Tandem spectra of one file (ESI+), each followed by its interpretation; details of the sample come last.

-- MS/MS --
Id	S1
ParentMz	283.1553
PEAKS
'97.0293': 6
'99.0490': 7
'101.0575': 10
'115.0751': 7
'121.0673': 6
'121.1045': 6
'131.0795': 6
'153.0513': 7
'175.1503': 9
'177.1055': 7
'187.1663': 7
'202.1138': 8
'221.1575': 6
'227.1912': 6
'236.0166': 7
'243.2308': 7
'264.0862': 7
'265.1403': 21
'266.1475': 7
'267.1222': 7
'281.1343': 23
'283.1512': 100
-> Best ion formula, uncertain: C15H23O5+. A better scan would help confirm this. Retention 2.4 min.

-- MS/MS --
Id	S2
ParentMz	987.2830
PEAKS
'117.0671': 7
'120.0776': 8
'162.0300': 15
'181.0476': 26
'182.0502': 11
'205.0499': 7 C11H9O4+
'262.1417': 7
'277.0554': 7 C10H13O9+
'344.1212': 11
'365.0831': 11
'395.1064': 7
'415.1168': 8
'474.1054': 8
'484.1624': 7
'499.2347': 7
'503.1753': 7
'505.1337': 100
'506.1345': 33
'507.1290': 7
'529.0751': 7
'939.4274': 7
'955.3930': 7
-> Best ion formula, uncertain: C44H52NaO24+. This ion alone may not settle the call. Estimated probability 0.64. Retention 2.8 min.

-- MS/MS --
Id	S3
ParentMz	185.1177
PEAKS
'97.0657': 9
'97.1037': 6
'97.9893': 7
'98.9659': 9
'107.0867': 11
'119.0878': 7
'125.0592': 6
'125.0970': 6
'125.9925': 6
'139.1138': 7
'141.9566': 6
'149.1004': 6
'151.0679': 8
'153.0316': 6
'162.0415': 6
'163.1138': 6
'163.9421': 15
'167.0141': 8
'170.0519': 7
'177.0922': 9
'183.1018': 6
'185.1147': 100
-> Best ion formula, uncertain: C10H17O3+. A better scan would help confirm this. Retention 2.9 min.

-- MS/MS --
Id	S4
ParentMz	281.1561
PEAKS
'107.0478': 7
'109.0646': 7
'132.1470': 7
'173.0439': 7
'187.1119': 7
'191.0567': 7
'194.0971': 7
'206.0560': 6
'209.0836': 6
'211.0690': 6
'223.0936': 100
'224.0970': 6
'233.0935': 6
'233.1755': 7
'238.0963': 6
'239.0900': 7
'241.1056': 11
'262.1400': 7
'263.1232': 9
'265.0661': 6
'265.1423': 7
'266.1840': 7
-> Best ion formula, uncertain: C19H21O2+. A better scan would help confirm this. Some main peaks are unassigned, so the spectrum may be mixed. Retention 3.4 min.

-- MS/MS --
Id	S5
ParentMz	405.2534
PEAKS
'95.0440': 5
'143.1094': 4
'153.0932': 4
'160.1163': 4
'171.1014': 8
'191.1530': 5
'195.0401': 4 C11H8NaO2+
'217.1461': 14
'227.1262': 19
'245.1394': 38
'265.1342': 4 C17H17N2O+
'340.1239': 5
'344.2798': 4
'358.1582': 5
'361.2275': 4
'369.2271': 41
'379.8522': 6
'385.1090': 5
'387.2378': 100 C24H32N2NaO+ (H2O lost)
'388.2462': 19
'403.2018': 10
'403.2303': 7
-> Best ion formula, uncertain: C24H34N2NaO2+. This ion alone may not settle the call. Estimated probability 0.56. Retention 4.1 min.

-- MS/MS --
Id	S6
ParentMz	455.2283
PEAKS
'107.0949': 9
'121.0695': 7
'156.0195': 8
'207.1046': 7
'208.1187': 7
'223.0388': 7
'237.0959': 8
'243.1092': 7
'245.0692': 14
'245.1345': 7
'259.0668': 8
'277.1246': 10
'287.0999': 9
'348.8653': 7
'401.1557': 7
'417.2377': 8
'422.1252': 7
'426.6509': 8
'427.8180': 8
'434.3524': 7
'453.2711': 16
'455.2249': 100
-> Best ion formula, uncertain: C21H36NaO9+. This ion alone may not settle the call. Retention 4.3 min.

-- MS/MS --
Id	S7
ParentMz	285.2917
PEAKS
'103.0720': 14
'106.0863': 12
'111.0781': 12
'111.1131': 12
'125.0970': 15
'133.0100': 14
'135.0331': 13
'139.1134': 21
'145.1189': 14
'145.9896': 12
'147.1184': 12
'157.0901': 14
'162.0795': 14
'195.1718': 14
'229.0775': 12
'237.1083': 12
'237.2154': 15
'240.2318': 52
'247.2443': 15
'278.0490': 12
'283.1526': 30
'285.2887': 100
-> Best ion formula, uncertain: C17H37N2O+. A better scan would help confirm this. Some main peaks are unassigned, so the spectrum may be mixed. Retention 4.5 min.

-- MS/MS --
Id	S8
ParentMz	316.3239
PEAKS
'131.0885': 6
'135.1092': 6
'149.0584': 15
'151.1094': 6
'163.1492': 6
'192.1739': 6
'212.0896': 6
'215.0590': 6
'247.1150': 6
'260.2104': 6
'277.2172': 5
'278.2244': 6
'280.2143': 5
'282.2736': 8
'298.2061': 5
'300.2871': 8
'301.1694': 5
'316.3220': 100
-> Best ion formula, uncertain: C19H42NO2+. A better scan would help confirm this. Retention 5.1 min.

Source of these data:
Organism or sample type: Homo sapiens
Mass spectrometer: maXis
This injection: material: skin swab
Dataset: Topobiographical molecular analysis of human skin
Accession: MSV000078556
